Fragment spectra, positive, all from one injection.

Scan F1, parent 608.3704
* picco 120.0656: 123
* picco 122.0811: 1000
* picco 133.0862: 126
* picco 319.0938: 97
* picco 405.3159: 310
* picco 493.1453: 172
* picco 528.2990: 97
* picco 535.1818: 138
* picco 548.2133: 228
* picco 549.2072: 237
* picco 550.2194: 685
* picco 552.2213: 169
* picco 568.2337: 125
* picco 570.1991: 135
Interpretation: Fragments with one fitting formula: 133.0862 C6H13O3+, 122.0811 C4H12NO3+, 120.0656 C4H10NO3+. Eluted at 11.8 min.

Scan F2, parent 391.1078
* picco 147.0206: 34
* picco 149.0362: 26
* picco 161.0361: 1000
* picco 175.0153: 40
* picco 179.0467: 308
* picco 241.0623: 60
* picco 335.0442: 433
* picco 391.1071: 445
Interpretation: Likely metal adduct ion. Eluted at 14.1 min.

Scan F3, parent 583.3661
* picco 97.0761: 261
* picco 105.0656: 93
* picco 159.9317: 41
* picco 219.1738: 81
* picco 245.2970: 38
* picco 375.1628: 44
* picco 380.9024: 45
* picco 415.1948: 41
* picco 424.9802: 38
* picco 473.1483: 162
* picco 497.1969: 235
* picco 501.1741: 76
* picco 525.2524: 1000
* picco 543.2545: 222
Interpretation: Fragments with one fitting formula: 105.0656 C3H9N2O2+, 97.0761 C5H9N2+. Eluted at 13.4 min.

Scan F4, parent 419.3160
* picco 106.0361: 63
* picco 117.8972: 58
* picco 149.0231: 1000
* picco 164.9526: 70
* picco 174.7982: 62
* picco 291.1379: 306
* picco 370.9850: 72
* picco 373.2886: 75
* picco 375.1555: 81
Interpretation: C26H43O4+; most likely C26H42O4 as [M+H]+. No structure assigned. Likely class: Benzene and substituted derivatives. Eluted at 12.8 min.
Peaks: 149.0231 = C8H5O3+
Structure candidates for C26H42O4 [M+H]+, most likely first: Diisononyl phthalate, CC(C)CCCCCCOC(=O)c1ccccc1C(=O)OCCCCCCC(C)C 0.18; Octyl decyl phthalate, CCCCCCCCCCOC(=O)c1ccccc1C(=O)OCCCCCCCC 0.05; Dinonyl phthalate, CCCCCCCCCOC(=O)c1ccccc1C(=O)OCCCCCCCCC 0.03; not listed 0.74

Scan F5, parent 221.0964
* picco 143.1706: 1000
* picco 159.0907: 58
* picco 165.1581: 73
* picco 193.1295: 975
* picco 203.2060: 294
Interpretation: Composition C16H13O+; not identified further. A better scan would help confirm this. Much of the strong signal is not assigned to this ion. Eluted at 12.6 min.

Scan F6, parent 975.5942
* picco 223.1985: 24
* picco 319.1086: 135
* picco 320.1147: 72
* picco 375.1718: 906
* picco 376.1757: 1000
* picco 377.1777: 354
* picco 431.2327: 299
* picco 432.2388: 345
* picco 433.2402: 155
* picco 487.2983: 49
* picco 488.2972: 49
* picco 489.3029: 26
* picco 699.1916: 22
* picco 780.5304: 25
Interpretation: Tentative composition C58H87O8P2+. What was isolated is the M+2 isotope of that ion. Eluted at 12.3 min.

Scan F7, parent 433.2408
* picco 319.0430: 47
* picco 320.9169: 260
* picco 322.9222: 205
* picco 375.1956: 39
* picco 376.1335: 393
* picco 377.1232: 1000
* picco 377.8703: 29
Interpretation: Tentative composition C28H34ClN2+. Much of the strong signal is not assigned to this ion. Eluted at 11.8 min.

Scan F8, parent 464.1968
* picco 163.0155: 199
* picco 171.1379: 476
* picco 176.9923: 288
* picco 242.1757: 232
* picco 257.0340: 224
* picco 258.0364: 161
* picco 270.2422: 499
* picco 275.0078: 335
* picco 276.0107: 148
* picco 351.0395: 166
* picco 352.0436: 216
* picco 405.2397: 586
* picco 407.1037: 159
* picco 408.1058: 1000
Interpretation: Unknown. Eluted at 15.0 min.

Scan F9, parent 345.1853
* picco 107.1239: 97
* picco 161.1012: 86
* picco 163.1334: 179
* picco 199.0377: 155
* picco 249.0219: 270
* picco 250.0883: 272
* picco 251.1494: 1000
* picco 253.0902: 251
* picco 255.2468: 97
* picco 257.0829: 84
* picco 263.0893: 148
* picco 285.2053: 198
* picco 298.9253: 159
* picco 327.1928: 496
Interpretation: Tentative composition C24H25O2+. A better scan would help confirm this. Much of the strong signal is not assigned to this ion. Eluted at 12.8 min.

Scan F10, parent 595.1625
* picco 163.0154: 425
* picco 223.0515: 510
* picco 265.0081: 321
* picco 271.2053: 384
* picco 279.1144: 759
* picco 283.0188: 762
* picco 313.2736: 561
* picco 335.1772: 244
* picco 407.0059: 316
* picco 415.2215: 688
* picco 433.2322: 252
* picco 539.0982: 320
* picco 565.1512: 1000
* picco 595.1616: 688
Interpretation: Losses from the precursor: CH2O to 565.1512, C4H8 to 539.0982. Eluted at 13.1 min.

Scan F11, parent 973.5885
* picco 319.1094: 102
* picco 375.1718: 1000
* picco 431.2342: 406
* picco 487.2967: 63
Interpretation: Tentative composition C58H87O8P2+. Eluted at 11.2 min.
Peaks: 375.1718 = C21H28O4P+; 319.1094 = C17H20O4P+
Structure candidates for C29H43O4P [2M+H]+, most likely first: CC(C)(C)c1cc2c(c(C(C)(C)C)c1)OP(=O)(O)Oc1c(cc(C(C)(C)C)cc1C(C)(C)C)C2 0.30; not listed 0.70

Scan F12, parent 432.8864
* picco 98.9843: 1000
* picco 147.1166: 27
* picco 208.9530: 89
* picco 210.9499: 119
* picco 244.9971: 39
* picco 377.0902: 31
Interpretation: Likely inorganic or metal-containing ion. Eluted at 13.0 min.

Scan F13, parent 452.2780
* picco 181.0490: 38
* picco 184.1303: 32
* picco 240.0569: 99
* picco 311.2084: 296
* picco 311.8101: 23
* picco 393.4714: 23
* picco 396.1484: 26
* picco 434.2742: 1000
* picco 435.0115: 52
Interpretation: Composition C21H43NO7P+; not identified further. A better scan would help confirm this. Eluted at 14.0 min.

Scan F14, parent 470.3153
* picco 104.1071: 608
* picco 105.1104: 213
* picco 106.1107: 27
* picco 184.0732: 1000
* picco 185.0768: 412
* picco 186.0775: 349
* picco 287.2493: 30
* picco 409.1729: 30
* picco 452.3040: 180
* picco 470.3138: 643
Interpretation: Losses from the precursor: H2O to 452.3040. Fragments with one fitting formula: 104.1071 C5H14NO+. Eluted at 12.6 min.

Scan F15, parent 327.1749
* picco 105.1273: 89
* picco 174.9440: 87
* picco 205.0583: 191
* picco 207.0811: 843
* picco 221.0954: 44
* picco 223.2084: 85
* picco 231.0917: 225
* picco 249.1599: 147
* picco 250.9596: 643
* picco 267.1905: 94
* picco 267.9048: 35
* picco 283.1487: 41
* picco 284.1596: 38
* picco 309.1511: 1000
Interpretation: Composition C24H23O+; not identified further. A better scan would help confirm this. Much of the strong signal is not assigned to this ion. Eluted at 15.3 min.

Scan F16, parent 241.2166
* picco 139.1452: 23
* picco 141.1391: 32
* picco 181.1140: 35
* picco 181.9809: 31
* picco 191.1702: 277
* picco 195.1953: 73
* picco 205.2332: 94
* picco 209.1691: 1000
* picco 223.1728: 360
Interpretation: Composition C15H29O2+; not identified further. A better scan would help confirm this. Much of the strong signal is not assigned to this ion. Eluted at 15.0 min.

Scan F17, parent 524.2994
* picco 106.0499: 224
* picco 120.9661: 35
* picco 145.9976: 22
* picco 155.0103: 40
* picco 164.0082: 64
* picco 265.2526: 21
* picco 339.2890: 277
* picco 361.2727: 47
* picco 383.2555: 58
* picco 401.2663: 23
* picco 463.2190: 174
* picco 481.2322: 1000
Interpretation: Composition C24H47NO9P+; not identified further. Much of the strong signal is not assigned to this ion. Eluted at 14.8 min.

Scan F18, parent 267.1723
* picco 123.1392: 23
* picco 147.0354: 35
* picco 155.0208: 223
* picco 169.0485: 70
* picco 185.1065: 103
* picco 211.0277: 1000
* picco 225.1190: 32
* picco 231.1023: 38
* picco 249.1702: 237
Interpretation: Composition C12H28O4P+; not identified further. A better scan would help confirm this. Much of the strong signal is not assigned to this ion. Eluted at 12.7 min.

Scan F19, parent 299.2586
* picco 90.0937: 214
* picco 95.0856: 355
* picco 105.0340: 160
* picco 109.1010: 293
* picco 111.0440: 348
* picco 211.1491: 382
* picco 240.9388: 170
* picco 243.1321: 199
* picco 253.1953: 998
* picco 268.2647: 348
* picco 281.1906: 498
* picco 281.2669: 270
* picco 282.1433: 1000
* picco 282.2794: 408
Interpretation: Tentative composition C18H35O3+. Another ion of the same compound would help confirm this. Eluted at 14.8 min.

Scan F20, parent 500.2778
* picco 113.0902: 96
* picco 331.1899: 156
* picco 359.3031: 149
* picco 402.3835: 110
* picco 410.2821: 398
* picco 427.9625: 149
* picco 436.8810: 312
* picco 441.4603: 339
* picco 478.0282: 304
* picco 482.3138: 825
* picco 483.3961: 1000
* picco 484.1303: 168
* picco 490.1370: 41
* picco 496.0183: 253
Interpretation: Composition C25H43NO7P+; not identified further. A better scan would help confirm this. Much of the strong signal is not assigned to this ion. Eluted at 12.6 min.

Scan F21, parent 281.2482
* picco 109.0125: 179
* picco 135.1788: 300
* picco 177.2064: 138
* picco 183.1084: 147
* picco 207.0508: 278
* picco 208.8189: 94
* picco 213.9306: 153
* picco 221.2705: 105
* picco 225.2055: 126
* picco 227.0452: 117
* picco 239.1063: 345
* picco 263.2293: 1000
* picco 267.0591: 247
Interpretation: Composition C18H33O2+; not identified further. A better scan would help confirm this. Eluted at 12.9 min.

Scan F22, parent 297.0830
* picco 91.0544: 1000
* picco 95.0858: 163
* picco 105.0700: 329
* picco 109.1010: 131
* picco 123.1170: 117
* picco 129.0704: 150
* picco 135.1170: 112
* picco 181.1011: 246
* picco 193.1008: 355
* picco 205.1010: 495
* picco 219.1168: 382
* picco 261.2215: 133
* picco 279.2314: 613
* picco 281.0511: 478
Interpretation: Fragments with one fitting formula: 105.0700 C8H9+, 95.0858 C7H11+, 91.0544 C7H7+. Eluted at 15.0 min.

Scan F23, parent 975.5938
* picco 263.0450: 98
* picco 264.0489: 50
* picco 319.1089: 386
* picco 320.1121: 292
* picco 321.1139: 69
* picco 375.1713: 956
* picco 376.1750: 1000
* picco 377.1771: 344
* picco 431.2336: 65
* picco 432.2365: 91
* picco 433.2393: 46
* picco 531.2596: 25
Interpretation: Tentative composition C58H87O8P2+. What was isolated is the M+2 isotope of that ion. Eluted at 11.3 min.

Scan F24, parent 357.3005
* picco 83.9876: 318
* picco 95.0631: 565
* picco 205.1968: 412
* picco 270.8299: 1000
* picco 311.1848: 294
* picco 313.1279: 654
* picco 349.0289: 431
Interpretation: Tentative composition C21H41O4+. A better scan would help confirm this. Eluted at 12.6 min.

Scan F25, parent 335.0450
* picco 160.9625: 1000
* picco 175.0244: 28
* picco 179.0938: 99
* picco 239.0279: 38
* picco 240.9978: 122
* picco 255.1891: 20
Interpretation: Likely metal adduct ion. A better scan would help confirm this. Eluted at 13.9 min.

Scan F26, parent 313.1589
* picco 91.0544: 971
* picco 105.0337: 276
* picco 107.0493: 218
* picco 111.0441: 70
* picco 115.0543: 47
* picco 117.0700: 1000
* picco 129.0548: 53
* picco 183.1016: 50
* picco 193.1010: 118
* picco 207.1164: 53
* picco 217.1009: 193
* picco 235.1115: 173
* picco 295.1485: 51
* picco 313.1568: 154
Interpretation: C23H21O+; most likely C23H20O as [M+H]+. No structure assigned. Eluted at 14.8 min.
Peaks: 313.1568 = precursor; 295.1485 = C23H19+ loss of H2O; 235.1115 = C17H15O+ loss of C6H6; 217.1009 = C17H13+ loss of C6H8O; 207.1164 = C16H15+; 193.1010 = C15H13+; 117.0700 = C9H9+; 115.0543 = C9H7+; 107.0493 = C7H7O+; 105.0337 = C7H5O+; 91.0544 = C7H7+

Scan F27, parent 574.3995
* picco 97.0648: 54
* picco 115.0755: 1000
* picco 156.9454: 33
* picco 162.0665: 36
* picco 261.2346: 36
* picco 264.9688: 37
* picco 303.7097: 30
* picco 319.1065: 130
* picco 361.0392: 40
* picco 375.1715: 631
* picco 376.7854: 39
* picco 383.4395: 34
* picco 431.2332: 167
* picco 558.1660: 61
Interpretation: Fragments with one fitting formula: 115.0755 C6H11O2+, 97.0648 C6H9O+. Eluted at 11.5 min.

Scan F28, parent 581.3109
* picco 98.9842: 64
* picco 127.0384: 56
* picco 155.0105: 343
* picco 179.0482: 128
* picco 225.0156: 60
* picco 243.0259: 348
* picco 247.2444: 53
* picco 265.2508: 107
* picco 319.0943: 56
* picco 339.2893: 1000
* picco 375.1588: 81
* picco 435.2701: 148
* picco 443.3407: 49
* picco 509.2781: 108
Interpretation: Tentative composition C27H50O11P+. Likely class: Glycerophospholipids. Eluted at 12.0 min.
Peaks: 339.2893 = C21H39O3+; 319.0943 = C13H20O7P+; 243.0259 = C6H12O8P+; 225.0156 = C6H10O7P+; 179.0482 = C13H7O+; 155.0105 = C3H8O5P+; 127.0384 = C6H7O3+; 98.9842 = H4O4P+

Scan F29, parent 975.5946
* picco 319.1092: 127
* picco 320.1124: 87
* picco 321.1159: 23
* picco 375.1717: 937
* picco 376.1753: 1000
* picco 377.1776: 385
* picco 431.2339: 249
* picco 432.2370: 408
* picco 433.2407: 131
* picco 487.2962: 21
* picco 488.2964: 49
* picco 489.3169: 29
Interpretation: Tentative composition C58H87O8P2+. What was isolated is the M+2 isotope of that ion. Eluted at 13.4 min.

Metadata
Organism: Homo sapiens
Mass spectrometer: LTQ Orbitrap Velos
Extract: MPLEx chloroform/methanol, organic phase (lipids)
Time: 36 h
Method: lipidomics LC-MS/MS, positive mode, C18 column, LTQ Orbitrap Velos
Treatment: mock infection
Strain: Calu-3
Material: cultured lung cells, lipid extract
Data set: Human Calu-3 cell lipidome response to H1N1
